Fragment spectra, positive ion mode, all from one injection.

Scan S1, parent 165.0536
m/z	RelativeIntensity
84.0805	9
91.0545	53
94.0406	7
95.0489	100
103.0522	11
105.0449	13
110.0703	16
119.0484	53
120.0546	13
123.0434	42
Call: Neutral losses: C2H2O to 123.0434, CH2O2 to 119.0484. Ion formula probably C9H9O3+. A better scan would help confirm this. Confidence 0.70. RT 0.4 min.

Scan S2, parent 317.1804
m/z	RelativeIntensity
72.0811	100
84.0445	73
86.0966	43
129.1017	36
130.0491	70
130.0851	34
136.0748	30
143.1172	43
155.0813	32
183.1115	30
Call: Tentatively Gln-Ala-Val, CC(NC(=O)C(N)CCC(N)=O)C(=O)NC(C(=O)O)C(C)C or a related isomer (C13H24N4O5, [M+H]+). Confidence 0.53. RT 0.5 min.
Chance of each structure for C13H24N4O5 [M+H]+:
  Gln-Ala-Val, CC(NC(=O)C(N)CCC(N)=O)C(=O)NC(C(=O)O)C(C)C: 0.53
  none of these: 0.47

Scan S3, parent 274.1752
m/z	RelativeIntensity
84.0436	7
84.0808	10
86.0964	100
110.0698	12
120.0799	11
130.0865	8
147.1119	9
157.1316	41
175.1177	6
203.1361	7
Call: Ion formula probably C12H24N3O4+. Another ion of the same compound would help confirm this. Confidence 0.63. RT 0.7 min.

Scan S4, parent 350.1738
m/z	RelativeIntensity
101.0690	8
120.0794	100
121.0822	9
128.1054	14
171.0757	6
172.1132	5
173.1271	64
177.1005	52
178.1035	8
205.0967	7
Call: Likely formula C14H27N3O5S ([M+H]+, ion C14H28N3O5S+). Confidence 0.88. RT 1.0 min.

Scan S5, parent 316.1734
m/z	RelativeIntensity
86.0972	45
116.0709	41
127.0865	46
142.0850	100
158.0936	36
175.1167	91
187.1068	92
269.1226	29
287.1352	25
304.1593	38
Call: Low-mass fragments fit 127.0865 C6H11N2O+. RT 1.1 min.

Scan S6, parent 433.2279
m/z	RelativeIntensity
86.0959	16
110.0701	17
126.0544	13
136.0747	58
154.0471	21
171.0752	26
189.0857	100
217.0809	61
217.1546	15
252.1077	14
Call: Likely formula C18H32N4O8 ([M+H]+, ion C18H33N4O8+). Confidence 0.82. RT 1.4 min.
Chance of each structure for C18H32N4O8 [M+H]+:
  CC(C)C(NC(=O)C(NC(=O)C(CCC(=O)O)NC(=O)C(N)CO)C(C)C)C(=O)O (in silico): 0.11
  CC(C)C(NC(=O)C(NC(=O)C(NC(=O)C(N)CC(=O)O)C(C)O)C(C)C)C(=O)O (in silico): 0.03
  none of these: 0.86

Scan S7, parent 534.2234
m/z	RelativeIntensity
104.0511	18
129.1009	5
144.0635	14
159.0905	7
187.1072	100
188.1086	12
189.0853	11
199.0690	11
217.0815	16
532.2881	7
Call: Likely formula C21H35N5O9S ([M+H]+, ion C21H36N5O9S+). Confidence 0.72. RT 1.4 min.

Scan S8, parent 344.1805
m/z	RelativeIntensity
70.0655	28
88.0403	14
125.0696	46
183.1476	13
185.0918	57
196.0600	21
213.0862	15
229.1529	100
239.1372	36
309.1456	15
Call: Tentatively Asp-Pro-Ile, CCC(C)C(NC(=O)C1CCCN1C(=O)C(N)CC(=O)O)C(=O)O or a related isomer (C15H25N3O6, [M+H]+). Confidence 0.51. RT 1.4 min.
Chance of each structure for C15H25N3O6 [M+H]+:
  Asp-Pro-Ile, CCC(C)C(NC(=O)C1CCCN1C(=O)C(N)CC(=O)O)C(=O)O: 0.17
  Asp-Pro-Leu, CC(C)CC(NC(=O)C1CCCN1C(=O)C(N)CC(=O)O)C(=O)O: 0.12
  none of these: 0.71

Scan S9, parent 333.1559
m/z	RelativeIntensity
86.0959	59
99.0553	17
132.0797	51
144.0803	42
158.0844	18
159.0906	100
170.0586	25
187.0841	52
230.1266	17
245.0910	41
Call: Likely CC(N)C(=O)NC(Cc1c[nH]c2ccccc12)C(=O)NCC(=O)O or a close isomer (C16H20N4O4, [M+H]+). Likely class: Polypeptides. Confidence 0.77. RT 1.5 min.
Chance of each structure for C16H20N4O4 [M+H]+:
  CC(N)C(=O)NC(Cc1c[nH]c2ccccc12)C(=O)NCC(=O)O: 0.77
  none of these: 0.23

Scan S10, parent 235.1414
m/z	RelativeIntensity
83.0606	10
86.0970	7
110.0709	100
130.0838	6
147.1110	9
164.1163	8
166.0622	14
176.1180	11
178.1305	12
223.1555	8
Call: Low-mass fragments fit 83.0606 C4H7N2+. RT 1.7 min.

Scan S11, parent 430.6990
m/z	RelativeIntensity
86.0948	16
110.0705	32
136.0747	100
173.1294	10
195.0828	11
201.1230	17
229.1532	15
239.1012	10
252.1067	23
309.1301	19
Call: Low-mass fragments fit 136.0747 C8H10NO+, 110.0705 C5H8N3+. Often a marker: 136.0747 (tyrosine immonium), 110.0705 (histidine immonium); isomers are possible. RT 2.2 min.

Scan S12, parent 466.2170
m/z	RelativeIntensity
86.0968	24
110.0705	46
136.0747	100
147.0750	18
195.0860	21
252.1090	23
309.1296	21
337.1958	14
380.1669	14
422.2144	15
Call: Low-mass fragments fit 147.0750 C5H11N2O3+, 136.0747 C8H10NO+, 110.0705 C5H8N3+. Often a marker: 136.0747 (tyrosine immonium), 110.0705 (histidine immonium); isomers are possible. RT 2.2 min.

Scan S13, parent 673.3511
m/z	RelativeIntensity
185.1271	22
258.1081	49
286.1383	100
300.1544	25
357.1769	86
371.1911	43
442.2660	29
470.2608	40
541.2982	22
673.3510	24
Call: Likely formula C28H48N8O11 ([M+H]+, ion C28H49N8O11+). Likely class: Carboxylic acids and derivatives. Confidence 0.88. RT 2.3 min.

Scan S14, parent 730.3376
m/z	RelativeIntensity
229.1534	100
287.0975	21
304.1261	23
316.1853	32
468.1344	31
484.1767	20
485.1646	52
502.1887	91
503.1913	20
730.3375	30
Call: Candidate ion formulas, none certain: C33H52N3O15+ (score 0.19, explains 96%). RT 2.4 min.

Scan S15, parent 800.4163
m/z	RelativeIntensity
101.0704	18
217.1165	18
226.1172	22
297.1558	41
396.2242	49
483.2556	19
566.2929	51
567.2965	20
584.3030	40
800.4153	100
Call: Low-mass fragments fit 101.0704 C4H9N2O+. RT 2.5 min.

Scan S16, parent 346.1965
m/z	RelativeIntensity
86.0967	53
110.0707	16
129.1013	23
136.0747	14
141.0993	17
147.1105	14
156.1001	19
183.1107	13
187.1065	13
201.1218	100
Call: Likely formula C15H27N3O6 ([M+H]+, ion C15H28N3O6+). A better scan would help confirm this. Confidence 0.86. RT 2.6 min.

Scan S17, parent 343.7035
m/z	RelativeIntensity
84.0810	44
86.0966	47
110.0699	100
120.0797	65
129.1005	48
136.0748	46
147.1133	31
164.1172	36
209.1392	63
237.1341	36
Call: Low-mass fragments fit 136.0748 C8H10NO+, 110.0699 C5H8N3+, 86.0966 C5H12N+. Often a marker: 136.0748 (tyrosine immonium), 110.0699 (histidine immonium), 86.0966 (leucine or isoleucine immonium); isomers are possible. RT 2.7 min.

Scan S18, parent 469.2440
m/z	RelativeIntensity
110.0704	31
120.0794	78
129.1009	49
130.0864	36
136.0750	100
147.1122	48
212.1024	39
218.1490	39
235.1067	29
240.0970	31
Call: Low-mass fragments fit 147.1122 C6H15N2O2+, 136.0750 C8H10NO+, 110.0704 C5H8N3+. Often a marker: 136.0750 (tyrosine immonium), 110.0704 (histidine immonium); isomers are possible. Candidate ion formulas, none certain: C25H33N4O5+ (score 0.09, explains 86%). RT 2.8 min.

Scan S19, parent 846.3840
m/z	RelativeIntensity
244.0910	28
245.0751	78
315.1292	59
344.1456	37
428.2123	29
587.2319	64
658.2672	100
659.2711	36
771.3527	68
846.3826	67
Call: Ion formula probably C34H56N9O16+. Confidence 0.65. RT 2.8 min.

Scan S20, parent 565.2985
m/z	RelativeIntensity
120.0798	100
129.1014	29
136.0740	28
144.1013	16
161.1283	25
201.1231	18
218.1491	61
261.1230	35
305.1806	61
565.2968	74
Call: Low-mass fragments fit 144.1013 C7H14NO2+. RT 2.9 min.

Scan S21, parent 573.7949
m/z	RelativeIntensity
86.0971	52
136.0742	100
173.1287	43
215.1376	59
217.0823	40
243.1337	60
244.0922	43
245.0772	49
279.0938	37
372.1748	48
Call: Unassigned. RT 2.9 min.

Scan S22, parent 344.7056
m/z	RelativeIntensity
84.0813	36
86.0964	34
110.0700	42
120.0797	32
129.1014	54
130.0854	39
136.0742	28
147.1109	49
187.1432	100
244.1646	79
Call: Low-mass fragments fit 130.0854 C6H12NO2+, 110.0700 C5H8N3+, 86.0964 C5H12N+. Often a marker: 110.0700 (histidine immonium), 86.0964 (leucine or isoleucine immonium); isomers are possible. RT 2.9 min.

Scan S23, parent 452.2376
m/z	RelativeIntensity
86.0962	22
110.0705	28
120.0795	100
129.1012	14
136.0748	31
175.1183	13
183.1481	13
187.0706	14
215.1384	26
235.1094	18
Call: Low-mass fragments fit 136.0748 C8H10NO+, 110.0705 C5H8N3+, 86.0962 C5H12N+. Often a marker: 136.0748 (tyrosine immonium), 110.0705 (histidine immonium), 86.0962 (leucine or isoleucine immonium); isomers are possible. RT 2.9 min.

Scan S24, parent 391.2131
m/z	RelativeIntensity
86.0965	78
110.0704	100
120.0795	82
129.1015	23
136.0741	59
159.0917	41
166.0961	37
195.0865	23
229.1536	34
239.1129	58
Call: Low-mass fragments fit 166.0961 C8H12N3O+, 110.0704 C5H8N3+, 86.0965 C5H12N+. Often a marker: 110.0704 (histidine immonium), 86.0965 (leucine or isoleucine immonium); isomers are possible. RT 2.9 min.

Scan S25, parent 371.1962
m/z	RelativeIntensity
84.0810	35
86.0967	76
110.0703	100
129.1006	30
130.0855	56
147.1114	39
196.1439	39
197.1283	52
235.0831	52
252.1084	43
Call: Low-mass fragments fit 147.1114 C6H15N2O2+, 130.0855 C6H12NO2+, 110.0703 C5H8N3+, 84.0810 C5H10N+. Often a marker: 110.0703 (histidine immonium), 84.0810 (lysine or pipecolate immonium); isomers are possible. RT 3.0 min.

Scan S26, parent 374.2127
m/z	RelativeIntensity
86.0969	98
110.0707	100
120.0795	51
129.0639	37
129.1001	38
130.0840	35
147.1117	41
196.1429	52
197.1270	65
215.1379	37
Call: Low-mass fragments fit 147.1117 C6H15N2O2+, 110.0707 C5H8N3+. Often a marker: 110.0707 (histidine immonium); isomers are possible. RT 3.1 min.

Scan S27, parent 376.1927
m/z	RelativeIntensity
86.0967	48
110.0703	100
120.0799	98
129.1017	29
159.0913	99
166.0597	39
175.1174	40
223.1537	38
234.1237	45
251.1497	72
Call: Low-mass fragments fit 159.0913 C10H11N2+, 110.0703 C5H8N3+. Often a marker: 159.0913 (tryptophan immonium), 110.0703 (histidine immonium); isomers are possible. RT 3.1 min.

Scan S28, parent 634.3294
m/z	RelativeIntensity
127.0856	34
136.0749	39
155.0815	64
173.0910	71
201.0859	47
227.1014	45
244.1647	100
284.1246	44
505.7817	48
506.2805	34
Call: Low-mass fragments fit 173.0910 C7H13N2O3+, 136.0749 C8H10NO+. Often a marker: 136.0749 (tyrosine immonium); isomers are possible. RT 3.2 min.

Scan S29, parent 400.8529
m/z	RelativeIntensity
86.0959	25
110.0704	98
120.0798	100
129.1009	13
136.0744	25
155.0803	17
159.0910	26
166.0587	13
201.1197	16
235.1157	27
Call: Low-mass fragments fit 159.0910 C10H11N2+, 110.0704 C5H8N3+, 86.0959 C5H12N+. Often a marker: 159.0910 (tryptophan immonium), 110.0704 (histidine immonium), 86.0959 (leucine or isoleucine immonium); isomers are possible. RT 3.3 min.

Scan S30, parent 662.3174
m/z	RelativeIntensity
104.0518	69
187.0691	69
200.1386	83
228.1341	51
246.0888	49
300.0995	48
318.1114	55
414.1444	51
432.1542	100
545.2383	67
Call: Likely formula C27H47N7O10S ([M+H]+, ion C27H48N7O10S+). Likely class: Carboxylic acids and derivatives. Confidence 0.88. RT 3.3 min.

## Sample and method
Organism: Mus musculus
Mass spectrometer: impact
Method: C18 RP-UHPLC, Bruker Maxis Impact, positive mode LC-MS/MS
Keywords: GNPS, Metabolomics, mus musculus
